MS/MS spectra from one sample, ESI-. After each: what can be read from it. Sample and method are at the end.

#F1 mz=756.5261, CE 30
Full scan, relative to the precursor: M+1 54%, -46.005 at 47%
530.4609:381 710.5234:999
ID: Tentative composition C41H74NO11-. Estimated probability 0.88. tR 9.5 min.
Assigned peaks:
  710.5234: C40H72NO9-

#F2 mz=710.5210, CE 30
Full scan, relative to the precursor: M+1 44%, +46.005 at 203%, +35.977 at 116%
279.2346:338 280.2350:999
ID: Tentative composition C40H72NO9-. Another ion of the same compound would help confirm this. Much of the strong signal is not assigned to this ion. tR 9.5 min.

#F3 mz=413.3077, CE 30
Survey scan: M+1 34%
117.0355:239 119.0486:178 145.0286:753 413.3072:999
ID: Tentatively [(Z)-octadec-9-enyl] (E)-3-(4-hydroxyphenyl)prop-2-enoate, CCCCCCCCC=CCCCCCCCCOC(=O)C=Cc1ccc(O)cc1 or a related isomer (C27H42O3, [M-H]-). Likely class: Cinnamic acids and derivatives. This scan alone may not settle the call. Estimated probability 0.54. tR 9.6 min.
Structure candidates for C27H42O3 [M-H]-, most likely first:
  0.54 [(Z)-octadec-9-enyl] (E)-3-(4-hydroxyphenyl)prop-2-enoate, CCCCCCCCC=CCCCCCCCCOC(=O)C=Cc1ccc(O)cc1
  0.46 none of these
Assigned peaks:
  117.0355: C8H5O-
  145.0286: C9H5O2-
  413.3072: precursor

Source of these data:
Sample origin: Ipomoea batatas
Mass spectrometer: Shimadzu LCMS-9030
Preparation in this study: Leaves ground in liquid nitrogen, extracted with 80% ice-cold methanol, sonicated, centrifuged, filtered (0.22 µm). Reversed-phase C18 UHPLC, Shimadzu LCMS-9030 qTOF, negative mode.
Sample: material: leaves; extract: 80% methanol; method: reversed-phase C18, negative mode, Shimadzu LCMS-9030 qTOF; strain: Blesbok; number: 3
Title: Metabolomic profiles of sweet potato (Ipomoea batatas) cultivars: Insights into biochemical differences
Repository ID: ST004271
